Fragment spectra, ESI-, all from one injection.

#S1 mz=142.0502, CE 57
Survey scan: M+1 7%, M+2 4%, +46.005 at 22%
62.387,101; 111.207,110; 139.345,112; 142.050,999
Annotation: Ion formula probably C6H8NO3-. This ion alone may not settle the call. RT 2.5 min.

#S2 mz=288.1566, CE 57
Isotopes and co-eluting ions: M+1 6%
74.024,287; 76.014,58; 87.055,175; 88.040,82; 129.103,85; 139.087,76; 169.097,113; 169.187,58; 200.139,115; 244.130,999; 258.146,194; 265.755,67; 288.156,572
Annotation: C12H22N3O5-; most likely C12H23N3O5 as [M-H]-. No structure assigned. RT 2.6 min.

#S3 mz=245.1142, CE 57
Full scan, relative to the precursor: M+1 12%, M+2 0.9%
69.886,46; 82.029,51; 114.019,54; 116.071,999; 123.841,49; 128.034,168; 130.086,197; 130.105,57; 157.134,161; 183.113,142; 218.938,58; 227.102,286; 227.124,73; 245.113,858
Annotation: Tentatively Val-Glu, CC(C)C(N)C(=O)NC(CCC(=O)O)C(=O)O or a related isomer (C10H18N2O5, [M-H]-). Class: Carboxylic acids and derivatives. Estimated probability 0.54. RT 2.7 min.
Peaks: 245.113: C10H17N2O5- (precursor); 227.102: C10H15N2O4- (H2O lost); 183.113: C9H15N2O2- (CH2O3 lost); 157.134: C8H17N2O- (C2O4 lost); 130.086: C6H12NO2-; 128.034: C5H6NO3-; 116.071: C5H10NO2-; 114.019: C4H4NO3-; 82.029: C4H4NO-
Structure candidates for C10H18N2O5 [M-H]-, most likely first: 0.54 Val-Glu, CC(C)C(N)C(=O)NC(CCC(=O)O)C(=O)O; 0.46 other

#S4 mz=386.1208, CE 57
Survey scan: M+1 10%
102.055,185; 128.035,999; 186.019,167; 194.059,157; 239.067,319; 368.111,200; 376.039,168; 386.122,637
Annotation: The ion is C15H20N3O9-. This scan alone may not settle the call. Estimated probability 0.97. RT 2.7 min.
Peaks: 386.122: C15H20N3O9- (precursor); 368.111: C15H18N3O8- (H2O lost); 239.067: C10H11N2O5-; 194.059: C13H8NO-; 128.035: C5H6NO3-; 102.055: C4H8NO2-

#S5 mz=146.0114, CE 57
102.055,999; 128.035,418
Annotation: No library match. Formula: undetermined. The spectrum may be mixed. RT 2.8 min.

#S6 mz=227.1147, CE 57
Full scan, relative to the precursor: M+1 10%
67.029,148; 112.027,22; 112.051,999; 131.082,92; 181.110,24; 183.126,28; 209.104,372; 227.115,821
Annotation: Ion formula probably C9H15N4O3-. This ion alone may not settle the call. Estimated probability 0.76. RT 2.8 min.
Peaks: 227.115: C9H15N4O3- (precursor); 209.104: C9H13N4O2- (H2O lost); 131.082: C5H11N2O2- (C4H4N2O lost); 112.051: C4H6N3O-; 67.029: C3H3N2-

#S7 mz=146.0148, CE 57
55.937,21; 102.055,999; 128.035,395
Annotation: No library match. Formula: undetermined. The spectrum may be mixed. RT 2.8 min.

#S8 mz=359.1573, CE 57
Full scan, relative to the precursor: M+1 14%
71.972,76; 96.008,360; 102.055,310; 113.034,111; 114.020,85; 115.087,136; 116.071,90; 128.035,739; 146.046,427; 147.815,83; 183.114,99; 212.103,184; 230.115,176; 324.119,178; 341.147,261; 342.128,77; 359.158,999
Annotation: Tentatively Val-Asn-Glu, CC(C)C(N)C(=O)NC(CC(N)=O)C(=O)NC(CCC(=O)O)C(=O)O or a related isomer (C14H24N4O7, [M-H]-). Class: Polypeptides. Estimated probability 0.54. RT 2.8 min.
Peaks: 359.158: C14H23N4O7- (precursor); 342.128: C14H20N3O7- (NH3 lost); 341.147: C14H21N4O6- (H2O lost); 324.119: C14H18N3O6- (H2O + NH3 lost); 212.103: C9H14N3O3-; 183.114: C9H15N2O2-; 146.046: C5H8NO4-; 128.035: C5H6NO3-; 116.071: C5H10NO2-; 115.087: C5H11N2O-; 114.020: C4H4NO3-; 113.034: C4H5N2O2-; 102.055: C4H8NO2-; 96.008: C4H2NO2-
Structure candidates for C14H24N4O7 [M-H]-, most likely first: 0.54 Val-Asn-Glu, CC(C)C(N)C(=O)NC(CC(N)=O)C(=O)NC(CCC(=O)O)C(=O)O; 0.05 Asn-Val-Glu, CC(C)C(NC(=O)C(N)CC(N)=O)C(=O)NC(CCC(=O)O)C(=O)O; 0.41 other

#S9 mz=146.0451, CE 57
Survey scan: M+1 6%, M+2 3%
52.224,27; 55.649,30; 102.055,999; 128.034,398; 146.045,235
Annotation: The ion is C5H8NO4-. Class: Carboxylic acids and derivatives. May be an in-source fragment. Estimated probability 1.00. RT 2.9 min.
Peaks: 146.045: C5H8NO4- (precursor); 128.034: C5H6NO3- (H2O lost); 102.055: C4H8NO2- (CO2 lost)

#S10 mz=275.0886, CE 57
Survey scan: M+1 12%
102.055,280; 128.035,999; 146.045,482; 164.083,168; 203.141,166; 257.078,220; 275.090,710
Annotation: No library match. Ranked ion formulas (unconfirmed): C10H15N2O7- (score 0.79, explains 77%). If right, neutral C10H16N2O7, [M-H]-. Under C10H15N2O7-: peaks explained: 257.078 C10H13N2O6-, 146.045 C5H8NO4-, 128.035 C5H6NO3-, 102.055 C4H8NO2-. Neutral losses: H2O to 257.078, C5H7NO3 to 146.045. RT 2.9 min.

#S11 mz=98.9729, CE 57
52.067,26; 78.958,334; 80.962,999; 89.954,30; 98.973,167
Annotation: Reads as inorganic or metal-containing ion. Estimated probability 0.65. RT 2.9 min.

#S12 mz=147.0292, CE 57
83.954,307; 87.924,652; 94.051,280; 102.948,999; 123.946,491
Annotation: Ion formula probably C5H7O5-. Much of the strong signal is not assigned to this ion. The spectrum may be mixed. RT 3.2 min.

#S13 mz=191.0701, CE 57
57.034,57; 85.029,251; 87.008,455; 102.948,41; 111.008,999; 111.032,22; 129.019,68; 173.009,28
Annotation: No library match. Ranked ion formulas (unconfirmed): C11H11O3- (score 0.86, explains 70%). If right, neutral C11H12O3, [M-H]-. Under C11H11O3-: fragments: 111.008 C5H3O3-, 87.008 C3H3O3-, 85.029 C4H5O2-, 57.034 C3H5O-. The spectrum may be mixed. RT 3.2 min.

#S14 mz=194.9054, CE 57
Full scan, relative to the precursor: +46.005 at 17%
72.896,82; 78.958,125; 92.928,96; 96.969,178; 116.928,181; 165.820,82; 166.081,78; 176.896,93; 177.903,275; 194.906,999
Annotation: Reads as inorganic or metal-containing ion. Estimated probability 0.80. RT 3.6 min.

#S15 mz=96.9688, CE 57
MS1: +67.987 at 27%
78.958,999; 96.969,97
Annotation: Ion formula probably CH2ClO3-. This scan alone may not settle the call. Estimated probability 0.79. RT 3.7 min.
Peaks: 96.969: CH2ClO3- (precursor); 78.958: CClO2- (H2O lost)

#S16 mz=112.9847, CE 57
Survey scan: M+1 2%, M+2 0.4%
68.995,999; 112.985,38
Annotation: Likely Trifluoroacetic acid, O=C(O)C(F)(F)F (C2HF3O2, [M-H]-). Class: Carboxylic acids and derivatives. This scan alone may not settle the call. Estimated probability 0.77. RT 3.8 min.
Peaks: 112.985: C2F3O2- (precursor); 68.995: CF3- (CO2 lost)
Structure candidates for C2HF3O2 [M-H]-, most likely first: 0.77 Trifluoroacetic acid, O=C(O)C(F)(F)F; 0.23 other

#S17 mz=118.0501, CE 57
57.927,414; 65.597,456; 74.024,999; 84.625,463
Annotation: The ion is C4H8NO3-. This scan alone may not settle the call. Much of the strong signal is not assigned to this ion. The spectrum may be mixed. RT 3.8 min.

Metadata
MS platform: Thermo Q Exactive HF hybrid Orbitrap
Run type: medium control
Dose: 20 µM
Medium: Brain Heart Infusion
Material: bacterial growth medium
This injection: factor: Ethambutol; sample source: bacterial growth media
Project: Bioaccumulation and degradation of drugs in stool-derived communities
